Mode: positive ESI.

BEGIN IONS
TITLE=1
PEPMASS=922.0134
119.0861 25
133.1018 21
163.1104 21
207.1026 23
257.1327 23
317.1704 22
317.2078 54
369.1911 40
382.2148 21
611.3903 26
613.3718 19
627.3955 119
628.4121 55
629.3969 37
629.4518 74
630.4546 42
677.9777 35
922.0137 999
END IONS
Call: Fragments with one fitting formula: 133.1018 C10H13+, 119.0861 C9H11+. It comes off at 6.3 min.

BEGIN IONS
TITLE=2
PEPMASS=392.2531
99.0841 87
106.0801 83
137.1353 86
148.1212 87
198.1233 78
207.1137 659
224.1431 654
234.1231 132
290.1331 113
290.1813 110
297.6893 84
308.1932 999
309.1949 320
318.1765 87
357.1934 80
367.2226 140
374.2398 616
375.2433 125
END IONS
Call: Likely formula C21H33N3O4 ([M+H]+, ion C21H34N3O4+). It comes off at 5.7 min.

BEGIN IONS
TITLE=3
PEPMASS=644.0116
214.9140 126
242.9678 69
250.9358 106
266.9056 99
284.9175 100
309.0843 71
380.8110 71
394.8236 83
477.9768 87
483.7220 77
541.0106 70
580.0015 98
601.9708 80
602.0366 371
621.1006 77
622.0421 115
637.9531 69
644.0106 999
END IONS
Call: Mass differences fit C3H6 to 601.9708, CH2O2 + H2O to 580.0015. It comes off at 12.6 min.

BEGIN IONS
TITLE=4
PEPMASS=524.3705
102.0980 28
104.1095 210
105.1124 39
119.0912 24
125.0045 45
127.1081 24
163.0157 25
167.0861 25
184.0737 999 C5H15NO4P+
185.0767 70
227.1508 38
258.1094 34
268.2918 20
341.3064 33
342.3122 24
467.3475 34
506.3574 33
524.3683 106 C26H55NO7P+ (precursor)
END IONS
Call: Composition C26H55NO7P+; not identified further. Class: Glycerophospholipids. A better scan would help confirm this. It comes off at 6.6 min.

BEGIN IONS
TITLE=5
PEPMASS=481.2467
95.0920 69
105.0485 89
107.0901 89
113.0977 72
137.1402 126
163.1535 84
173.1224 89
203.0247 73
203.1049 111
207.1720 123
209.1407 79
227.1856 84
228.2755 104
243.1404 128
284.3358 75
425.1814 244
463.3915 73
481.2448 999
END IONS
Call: Fragments with one fitting formula: 113.0977 C7H13O+. It comes off at 7.9 min.

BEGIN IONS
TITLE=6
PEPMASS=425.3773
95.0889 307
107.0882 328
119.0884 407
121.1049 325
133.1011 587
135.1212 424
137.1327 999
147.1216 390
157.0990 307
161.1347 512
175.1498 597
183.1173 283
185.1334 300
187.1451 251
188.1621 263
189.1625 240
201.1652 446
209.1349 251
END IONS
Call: Composition C30H49O+; not identified further. It comes off at 7.3 min.

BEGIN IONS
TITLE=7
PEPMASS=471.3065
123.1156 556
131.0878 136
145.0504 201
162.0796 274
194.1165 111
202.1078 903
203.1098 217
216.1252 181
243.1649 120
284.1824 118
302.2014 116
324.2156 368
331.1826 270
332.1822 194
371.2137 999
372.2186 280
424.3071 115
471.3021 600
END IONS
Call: Unassigned. It comes off at 4.3 min.

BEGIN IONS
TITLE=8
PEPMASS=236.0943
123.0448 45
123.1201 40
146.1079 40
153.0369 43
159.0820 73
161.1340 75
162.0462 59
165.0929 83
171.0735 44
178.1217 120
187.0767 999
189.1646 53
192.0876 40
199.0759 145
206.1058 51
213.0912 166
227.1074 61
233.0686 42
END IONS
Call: Fragments with one fitting formula: 165.0929 C10H13O2+. It comes off at 4.7 min.

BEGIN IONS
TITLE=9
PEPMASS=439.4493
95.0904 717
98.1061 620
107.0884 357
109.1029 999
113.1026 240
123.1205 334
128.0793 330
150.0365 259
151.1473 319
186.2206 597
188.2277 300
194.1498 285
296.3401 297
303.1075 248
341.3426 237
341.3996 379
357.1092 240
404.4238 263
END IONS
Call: Ion formula probably C29H59O2+. It comes off at 9.0 min.

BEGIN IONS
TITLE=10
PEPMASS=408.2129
102.0559 105 C4H8NO2+
120.0838 392
129.0682 217
154.0159 79
164.0361 60 C8H6NO3+
166.0875 168 C9H12NO2+
169.1371 80
178.0538 78
197.1295 320 C10H17N2O2+
198.1281 104 C14H16N+
215.1405 999 C10H19N2O3+
231.1151 63 C13H15N2O2+
232.0955 591
233.1033 64 C10H17O6+
234.1060 61
247.0664 86
391.2128 74
406.1918 81
END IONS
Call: [M+H]+ of C20H29N3O6; a weak lead is Glu-Ile-Phe, CCC(C)C(NC(=O)C(N)CCC(=O)O)C(=O)NC(Cc1ccccc1)C(=O)O or something close to it. Class: Polypeptides. It comes off at 3.0 min.
Candidates for C20H29N3O6 [M+H]+, with the chance of each: Glu-Ile-Phe, CCC(C)C(NC(=O)C(N)CCC(=O)O)C(=O)NC(Cc1ccccc1)C(=O)O, p=0.22; Glu-Leu-Phe, CC(C)CC(NC(=O)C(N)CCC(=O)O)C(=O)NC(Cc1ccccc1)C(=O)O, p=0.05; not listed, p=0.73

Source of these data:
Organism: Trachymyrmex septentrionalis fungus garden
Instrument: maXis
Study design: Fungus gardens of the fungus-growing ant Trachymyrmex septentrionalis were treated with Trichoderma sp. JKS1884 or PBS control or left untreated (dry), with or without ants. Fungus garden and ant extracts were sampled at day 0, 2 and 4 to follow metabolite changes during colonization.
Material: fungus garden
Extract: dichloromethane:methanol 2:1
Treatment: untreated (dry)
Time: day 4
Title: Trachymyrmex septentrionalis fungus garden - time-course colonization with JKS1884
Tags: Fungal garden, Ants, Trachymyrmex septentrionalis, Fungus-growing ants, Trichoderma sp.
